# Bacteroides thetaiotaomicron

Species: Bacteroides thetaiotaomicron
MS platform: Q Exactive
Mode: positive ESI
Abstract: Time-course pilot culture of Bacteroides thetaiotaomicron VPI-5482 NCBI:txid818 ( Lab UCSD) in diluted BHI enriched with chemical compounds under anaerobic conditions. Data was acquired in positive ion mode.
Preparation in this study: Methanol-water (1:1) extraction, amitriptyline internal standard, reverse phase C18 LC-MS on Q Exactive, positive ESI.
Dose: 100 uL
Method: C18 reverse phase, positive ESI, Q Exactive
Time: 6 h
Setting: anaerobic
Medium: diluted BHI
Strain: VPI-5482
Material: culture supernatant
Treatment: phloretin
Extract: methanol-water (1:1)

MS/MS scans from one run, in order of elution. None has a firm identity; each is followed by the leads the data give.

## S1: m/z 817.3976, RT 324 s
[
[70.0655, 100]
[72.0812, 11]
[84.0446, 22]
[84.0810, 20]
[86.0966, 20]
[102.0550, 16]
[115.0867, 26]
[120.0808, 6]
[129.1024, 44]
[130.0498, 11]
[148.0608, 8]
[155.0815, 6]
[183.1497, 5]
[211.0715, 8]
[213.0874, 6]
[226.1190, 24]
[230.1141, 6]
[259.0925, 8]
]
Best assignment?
By mass alone: 130.0498 C5H8NO3+, 129.1024 C6H13N2O+, 120.0808 C8H10N+, 115.0867 C5H11N2O+, 102.0550 C4H8NO2+, 86.0966 C5H12N+, 84.0810 C5H10N+, 84.0446 C4H6NO+, 72.0812 C4H10N+, 70.0655 C4H8N+. Possible markers: 86.0966 (leucine or isoleucine immonium), 84.0810 (lysine or pipecolate immonium), 84.0446 (glutamate or glutamine fragment).

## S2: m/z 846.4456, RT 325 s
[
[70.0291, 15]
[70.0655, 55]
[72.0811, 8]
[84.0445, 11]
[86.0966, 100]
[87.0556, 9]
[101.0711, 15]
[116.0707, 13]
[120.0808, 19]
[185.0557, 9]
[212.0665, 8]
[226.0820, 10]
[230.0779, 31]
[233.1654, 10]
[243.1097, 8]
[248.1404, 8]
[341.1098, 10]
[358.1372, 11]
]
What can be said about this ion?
By mass alone: 120.0808 C8H10N+, 116.0707 C5H10NO2+, 101.0711 C4H9N2O+, 87.0556 C3H7N2O+, 86.0966 C5H12N+, 84.0445 C4H6NO+, 72.0811 C4H10N+, 70.0655 C4H8N+, 70.0291 C3H4NO+. Possible markers: 120.0808 (phenylalanine immonium), 70.0655 (proline immonium).

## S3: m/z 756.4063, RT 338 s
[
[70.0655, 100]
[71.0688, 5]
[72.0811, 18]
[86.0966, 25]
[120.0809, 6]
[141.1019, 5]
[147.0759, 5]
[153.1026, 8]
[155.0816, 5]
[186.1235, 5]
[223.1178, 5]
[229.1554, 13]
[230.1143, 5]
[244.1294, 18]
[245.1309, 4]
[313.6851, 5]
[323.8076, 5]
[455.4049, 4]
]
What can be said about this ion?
By mass alone: 153.1026 C8H13N2O+, 147.0759 C5H11N2O3+, 120.0809 C8H10N+, 86.0966 C5H12N+, 72.0811 C4H10N+, 70.0655 C4H8N+. Possible markers: 86.0966 (leucine or isoleucine immonium), 70.0655 (proline immonium).

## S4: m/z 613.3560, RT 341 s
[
[70.0655, 92] [C4H8N+]
[72.0811, 15] [C4H10N+]
[84.0446, 5] [C4H6NO+]
[86.0966, 81] [C5H12N+]
[116.0707, 7] [C5H10NO2+]
[120.0806, 5] [C8H10N+]
[183.1491, 10] [C10H19N2O+]
[211.1441, 6] [C11H19N2O2+]
[229.1548, 100] [C11H21N2O3+]
[258.1452, 14] [C11H20N3O4+]
[260.1508, 11]
[286.1404, 20] [C12H20N3O5+]
[326.2065, 5]
[357.2141, 4]
[385.2072, 6] [C17H29N4O6+]
]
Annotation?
Ion formula probably C28H49N6O9+. The call may need more than this one scan. Estimated probability 0.52.

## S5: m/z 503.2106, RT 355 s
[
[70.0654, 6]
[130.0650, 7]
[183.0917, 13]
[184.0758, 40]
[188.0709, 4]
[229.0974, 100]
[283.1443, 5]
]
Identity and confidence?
By mass alone: 130.0650 C9H8N+, 70.0654 C4H8N+.

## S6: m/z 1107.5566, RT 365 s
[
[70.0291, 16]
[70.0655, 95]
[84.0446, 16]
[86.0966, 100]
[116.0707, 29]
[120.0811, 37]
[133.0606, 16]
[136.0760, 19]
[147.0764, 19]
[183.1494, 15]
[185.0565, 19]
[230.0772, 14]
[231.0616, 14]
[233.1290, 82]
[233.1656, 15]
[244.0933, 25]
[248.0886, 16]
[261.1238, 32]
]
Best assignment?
By mass alone: 147.0764 C5H11N2O3+, 136.0760 C8H10NO+, 120.0811 C8H10N+, 116.0707 C5H10NO2+, 86.0966 C5H12N+, 84.0446 C4H6NO+, 70.0655 C4H8N+, 70.0291 C3H4NO+. Possible markers: 136.0760 (tyrosine immonium), 120.0811 (phenylalanine immonium), 86.0966 (leucine or isoleucine immonium).

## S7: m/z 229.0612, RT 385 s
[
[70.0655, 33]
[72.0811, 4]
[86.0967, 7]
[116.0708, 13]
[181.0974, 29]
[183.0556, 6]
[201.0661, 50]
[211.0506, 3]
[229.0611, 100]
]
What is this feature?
Ion C12H9N2O3+, likely [M+H]+ of C12H8N2O3; structure open.

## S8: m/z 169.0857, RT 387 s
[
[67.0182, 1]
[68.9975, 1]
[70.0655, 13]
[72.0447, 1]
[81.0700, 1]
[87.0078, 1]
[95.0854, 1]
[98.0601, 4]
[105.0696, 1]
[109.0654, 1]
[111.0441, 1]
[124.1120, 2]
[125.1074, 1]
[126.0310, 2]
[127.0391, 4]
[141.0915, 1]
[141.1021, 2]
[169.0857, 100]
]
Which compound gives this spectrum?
Mass differences fit C3H6 to 127.0391. By mass alone: 141.0915 C8H13O2+, 109.0654 C7H9O+, 105.0696 C8H9+, 95.0854 C7H11+, 87.0078 C3H3O3+, 81.0700 C6H9+, 67.0182 C4H3O+.

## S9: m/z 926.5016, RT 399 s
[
[70.0655, 100] [C4H8N+]
[86.0964, 16] [C5H12N+]
[98.0603, 21] [C5H8NO+]
[120.0809, 85] [C8H10N+]
[126.0551, 14] [C6H8NO2+]
[144.0790, 7]
[167.1176, 10] [C9H15N2O+]
[195.1129, 14] [C10H15N2O2+]
[217.1344, 34] [C13H17N2O+]
[229.1198, 9]
[233.1650, 9] [C14H21N2O+]
[245.1286, 30] [C14H17N2O2+]
[342.1825, 11] [C19H24N3O3+]
[395.8035, 8]
[427.2691, 10]
[541.1517, 9] [C20H25N6O12+]
[682.4902, 9]
[697.7645, 9]
]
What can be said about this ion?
Ion formula probably C45H68N9O12+. Estimated probability 0.62.

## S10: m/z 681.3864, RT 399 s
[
[70.0656, 19] [C4H8N+]
[72.0811, 12] [C4H10N+]
[84.0445, 7] [C4H6NO+]
[86.0966, 100] [C5H12N+]
[102.0552, 22] [C4H8NO2+]
[116.0707, 12] [C5H10NO2+]
[197.1288, 23] [C10H17N2O2+]
[215.1390, 7] [C10H19N2O3+]
[225.1236, 9] [C11H17N2O3+]
[229.1553, 4] [C11H21N2O3+]
[354.1666, 11] [C16H24N3O6+]
[439.2552, 6]
[467.2508, 7] [C22H35N4O7+]
]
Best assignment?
Ion C32H53N6O10+, likely [M+H]+ of C32H52N6O10; structure open. Estimated probability 0.80.

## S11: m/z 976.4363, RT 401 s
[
[70.0655, 100] [C4H8N+]
[86.0966, 10] [C5H12N+]
[101.0711, 10] [C4H9N2O+]
[116.0705, 24] [C5H10NO2+]
[120.0811, 19] [C8H10N+]
[136.0757, 18] [C8H10NO+]
[195.0403, 15] [C8H7N2O4+]
[213.0511, 42]
[230.0770, 29] [C8H12N3O5+]
[233.1286, 83] [C13H17N2O2+]
[261.1238, 62] [C14H17N2O3+]
[279.1345, 8]
[313.1144, 7]
[323.0976, 7]
[341.1092, 53]
[376.1878, 31]
[488.1815, 9]
[707.0531, 5]
]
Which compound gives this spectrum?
Ion formula probably C47H62N9O14+. Likely class: Polypeptides. Estimated probability 0.72.

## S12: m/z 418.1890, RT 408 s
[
[66.9145, 5]
[70.0656, 9] [C4H8N+]
[86.0966, 100] [C5H12N+]
[91.8910, 6]
[93.1065, 4]
[100.0218, 8]
[107.0493, 26] [C7H7O+]
[132.1021, 95] [C6H14NO2+]
[139.0394, 27] [C7H7O3+]
[146.0272, 92]
[181.0493, 54] [C9H9O4+]
[184.9940, 5]
[188.0722, 5]
[193.0487, 6] [C10H9O4+]
[259.1118, 50] [C19H15O+ loss of C3H13NO6]
[287.0905, 55] [C16H15O5+ loss of C6H13NO2]
[406.7167, 6]
]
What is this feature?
Ion C22H28NO7+, likely [M+H]+ of C22H27NO7; structure open. Estimated probability 0.84.

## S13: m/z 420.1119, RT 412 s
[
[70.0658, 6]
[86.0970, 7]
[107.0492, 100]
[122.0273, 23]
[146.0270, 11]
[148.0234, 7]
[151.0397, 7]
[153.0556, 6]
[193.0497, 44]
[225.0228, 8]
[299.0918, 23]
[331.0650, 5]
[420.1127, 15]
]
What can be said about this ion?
Tentative formulas, best first: C20H22NO7S+ (score 0.81, explains 92%). Assuming C20H22NO7S+: main product ions: 331.0650 C17H15O5S+, 299.0918 C17H15O5+, 225.0228 C10H9O4S+, 193.0497 C10H9O4+, 153.0556 C8H9O3+, 151.0397 C8H7O3+, 148.0234 C4H6NO5+, 146.0270 C5H8NO2S+, 122.0273 C3H8NO2S+, 107.0492 C7H7O+, 86.0970 C5H12N+, 70.0658 C4H8N+.

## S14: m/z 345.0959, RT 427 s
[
[107.0492, 100] [C7H7O+]
[165.0188, 5] [C8H5O4+ loss of C10H12O3]
[189.0190, 6]
[207.0290, 55] [C10H7O5+ loss of C8H10O2]
[219.0294, 12] [C11H7O5+ loss of C7H10O2]
[313.0726, 5] [C17H13O6+ loss of CH4O]
]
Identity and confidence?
Ion C18H17O7+, likely [M+H]+ of C18H16O7; structure open. Estimated probability 0.86.

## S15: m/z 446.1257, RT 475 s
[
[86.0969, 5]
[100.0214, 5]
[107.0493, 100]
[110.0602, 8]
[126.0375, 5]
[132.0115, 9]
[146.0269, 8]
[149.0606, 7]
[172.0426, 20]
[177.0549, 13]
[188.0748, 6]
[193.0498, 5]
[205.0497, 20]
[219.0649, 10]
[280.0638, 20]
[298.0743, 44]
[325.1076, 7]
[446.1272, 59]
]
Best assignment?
Tentative formulas, best first: C20H25NNaO7S+ (score 0.14, explains 100%). By mass alone: 110.0602 C6H8NO+, 86.0969 C5H12N+.

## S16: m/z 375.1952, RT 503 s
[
[69.0702, 17] [C5H9+]
[70.0656, 30] [C4H8N+]
[83.0858, 9] [C6H11+]
[84.0445, 26] [C4H6NO+]
[87.0266, 11] [C4H7S+]
[102.0550, 10] [C4H8NO2+]
[116.0530, 19] [C5H10NS+]
[130.0498, 18] [C5H8NO3+]
[142.1595, 30] [C9H20N+]
[148.0602, 20] [C5H10NO4+]
[157.1044, 7] [C9H17S+]
[183.1204, 12] [C11H19S+ loss of C6H12N2O5]
[200.1469, 100] [C11H22NS+ loss of C6H9NO5]
[216.0329, 13] [C8H10NO4S+ loss of C9H21NO]
[216.1022, 9]
[272.1864, 14] [C14H26NO4+ loss of C3H5NOS]
[358.1698, 19] [C17H28NO5S+ loss of NH3]
[375.1953, 83] [C17H31N2O5S+ (precursor)]
]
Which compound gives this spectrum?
Ion C17H31N2O5S+, likely [M+H]+ of C17H30N2O5S; structure open. Estimated probability 0.75.

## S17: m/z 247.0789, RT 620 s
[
[65.0392, 8] [C5H5+ loss of C9H10O2S]
[70.0650, 5]
[72.0815, 5]
[89.9380, 4]
[91.0544, 48] [C7H7+ from *c1ccc(C)cc1]
[109.0648, 81] [C7H9O+ loss of C7H6OS]
[119.0606, 46]
[124.0871, 50]
[155.0163, 99] [C7H7O2S+ from *S(=O)(=O)c1ccc(C)cc1]
[190.1761, 6]
[198.2134, 5]
[247.0790, 100] [C14H15O2S+ (precursor)]
]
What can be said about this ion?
Likely 1-methyl-4-(4-methylphenyl)sulfonylbenzene, Cc1ccc(S(=O)(=O)c2ccc(C)cc2)cc1 (C14H14O2S, [M+H]+). Likely class: Benzene and substituted derivatives. Estimated probability 0.73.
Possible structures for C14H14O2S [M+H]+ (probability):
- 1-methyl-4-(4-methylphenyl)sulfonylbenzene, Cc1ccc(S(=O)(=O)c2ccc(C)cc2)cc1 0.73
- none of these 0.27
